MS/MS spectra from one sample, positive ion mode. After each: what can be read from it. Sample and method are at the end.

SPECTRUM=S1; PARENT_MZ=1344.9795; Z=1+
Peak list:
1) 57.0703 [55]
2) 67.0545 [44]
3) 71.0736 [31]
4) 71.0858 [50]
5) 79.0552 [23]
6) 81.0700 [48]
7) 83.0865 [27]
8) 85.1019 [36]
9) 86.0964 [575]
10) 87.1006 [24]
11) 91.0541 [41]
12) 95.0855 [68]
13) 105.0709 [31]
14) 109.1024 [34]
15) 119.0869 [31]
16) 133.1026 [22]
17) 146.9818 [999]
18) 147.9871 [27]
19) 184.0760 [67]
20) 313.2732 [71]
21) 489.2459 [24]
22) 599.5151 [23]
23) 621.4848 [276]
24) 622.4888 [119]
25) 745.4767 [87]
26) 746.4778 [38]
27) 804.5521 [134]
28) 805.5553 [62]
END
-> Low-mass fragments fit 95.0855 C7H11+, 86.0964 C5H12N+, 71.0858 C5H11+, 57.0703 C4H9+. Elutes at 5.7 min.

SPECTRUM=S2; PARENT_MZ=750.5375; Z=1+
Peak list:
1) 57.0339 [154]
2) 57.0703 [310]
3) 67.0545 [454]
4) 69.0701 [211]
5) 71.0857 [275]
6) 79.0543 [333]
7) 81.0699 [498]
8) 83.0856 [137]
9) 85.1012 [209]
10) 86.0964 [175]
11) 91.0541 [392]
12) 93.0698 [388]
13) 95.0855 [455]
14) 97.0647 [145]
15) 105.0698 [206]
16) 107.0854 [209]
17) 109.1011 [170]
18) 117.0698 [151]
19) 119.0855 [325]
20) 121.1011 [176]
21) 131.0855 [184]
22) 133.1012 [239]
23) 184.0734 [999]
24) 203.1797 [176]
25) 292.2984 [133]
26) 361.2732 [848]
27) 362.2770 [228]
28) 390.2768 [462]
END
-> Best ion formula, uncertain: C41H78NNaO7P+. This ion alone may not settle the call. Elutes at 5.6 min.

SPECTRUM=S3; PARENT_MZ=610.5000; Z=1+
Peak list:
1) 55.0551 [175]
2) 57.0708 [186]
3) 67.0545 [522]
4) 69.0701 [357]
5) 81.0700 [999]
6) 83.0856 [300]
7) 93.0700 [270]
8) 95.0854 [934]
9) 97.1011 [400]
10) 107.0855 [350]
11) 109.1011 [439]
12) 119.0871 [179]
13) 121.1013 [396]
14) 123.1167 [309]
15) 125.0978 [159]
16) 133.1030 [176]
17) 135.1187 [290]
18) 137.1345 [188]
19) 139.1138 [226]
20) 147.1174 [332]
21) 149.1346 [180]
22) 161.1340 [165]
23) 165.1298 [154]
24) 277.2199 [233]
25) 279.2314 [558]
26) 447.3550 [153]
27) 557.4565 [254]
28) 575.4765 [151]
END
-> Tentatively the lipid FA 36:4;O4 (C36H64O6, [M+NH4]+). Elutes at 5.7 min.

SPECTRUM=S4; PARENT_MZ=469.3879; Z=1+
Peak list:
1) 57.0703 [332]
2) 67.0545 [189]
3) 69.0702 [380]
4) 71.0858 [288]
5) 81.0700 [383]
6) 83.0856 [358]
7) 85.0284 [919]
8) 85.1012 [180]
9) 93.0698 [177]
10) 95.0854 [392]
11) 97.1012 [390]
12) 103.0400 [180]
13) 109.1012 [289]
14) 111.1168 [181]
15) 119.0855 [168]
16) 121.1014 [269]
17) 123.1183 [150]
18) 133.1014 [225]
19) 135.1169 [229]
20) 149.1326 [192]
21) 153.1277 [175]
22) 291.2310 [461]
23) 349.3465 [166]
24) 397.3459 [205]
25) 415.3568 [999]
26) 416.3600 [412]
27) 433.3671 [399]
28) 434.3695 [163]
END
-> Precursor loses 2 H2O to 433.3671, 3 H2O to 415.3568. Best ion formula, uncertain: C28H53O5+. This ion alone may not settle the call. Elutes at 5.7 min.

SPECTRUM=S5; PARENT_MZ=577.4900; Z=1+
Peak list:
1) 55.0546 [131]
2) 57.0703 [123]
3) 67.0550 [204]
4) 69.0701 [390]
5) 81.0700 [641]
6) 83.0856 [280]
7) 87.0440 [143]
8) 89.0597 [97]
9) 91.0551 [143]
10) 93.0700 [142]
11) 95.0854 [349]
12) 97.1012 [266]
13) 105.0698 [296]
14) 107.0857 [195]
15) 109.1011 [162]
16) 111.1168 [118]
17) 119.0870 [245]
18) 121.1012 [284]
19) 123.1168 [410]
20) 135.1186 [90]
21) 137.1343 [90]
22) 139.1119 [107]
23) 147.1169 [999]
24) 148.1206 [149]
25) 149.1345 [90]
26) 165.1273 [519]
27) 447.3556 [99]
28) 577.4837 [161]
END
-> Low-mass fragments fit 147.1169 C11H15+, 123.1168 C9H15+, 95.0854 C7H11+, 81.0700 C6H9+, 69.0701 C5H9+. Elutes at 5.7 min.

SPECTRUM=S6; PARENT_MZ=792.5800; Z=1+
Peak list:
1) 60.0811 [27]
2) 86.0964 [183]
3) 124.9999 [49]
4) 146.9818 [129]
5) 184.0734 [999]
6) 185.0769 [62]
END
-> Tentatively the lipid PC O-38:7 (C46H80NO7P, [M+H]+). The selected precursor is its M+2 isotope peak. Elutes at 5.7 min.

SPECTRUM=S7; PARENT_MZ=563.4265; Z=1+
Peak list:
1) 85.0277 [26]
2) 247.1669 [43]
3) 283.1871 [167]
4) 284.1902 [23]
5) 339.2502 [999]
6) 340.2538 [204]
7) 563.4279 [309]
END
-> Fragment formulas: 339.2502 C18H36NaO4+, 283.1871 C14H28NaO4+, 247.1669 C14H24NaO2+. Best ion formula, uncertain: C32H60NaO6+. Elutes at 5.7 min.

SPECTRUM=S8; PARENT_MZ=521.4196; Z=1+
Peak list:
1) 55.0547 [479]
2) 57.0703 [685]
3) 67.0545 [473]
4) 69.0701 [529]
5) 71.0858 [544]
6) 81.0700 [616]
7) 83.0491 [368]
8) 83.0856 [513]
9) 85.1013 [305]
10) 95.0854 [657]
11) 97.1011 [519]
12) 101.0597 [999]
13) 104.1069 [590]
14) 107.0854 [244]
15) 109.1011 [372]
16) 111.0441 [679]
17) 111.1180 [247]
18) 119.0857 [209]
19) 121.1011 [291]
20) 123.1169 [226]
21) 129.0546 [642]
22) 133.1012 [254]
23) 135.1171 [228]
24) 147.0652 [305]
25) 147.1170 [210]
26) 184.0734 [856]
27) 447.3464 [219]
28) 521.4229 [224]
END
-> Low-mass fragments fit 129.0546 C6H9O3+, 111.0441 C6H7O2+, 101.0597 C5H9O2+, 95.0854 C7H11+, 57.0703 C4H9+. Elutes at 5.7 min.

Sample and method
Organism or sample type: Homo sapiens
Mass spectrometer: Q Exactive
Preparation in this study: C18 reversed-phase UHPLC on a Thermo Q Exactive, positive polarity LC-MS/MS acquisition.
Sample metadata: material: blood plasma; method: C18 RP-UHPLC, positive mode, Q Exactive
Dataset: ONR HumanStudy
Tags: Sleep
MassIVE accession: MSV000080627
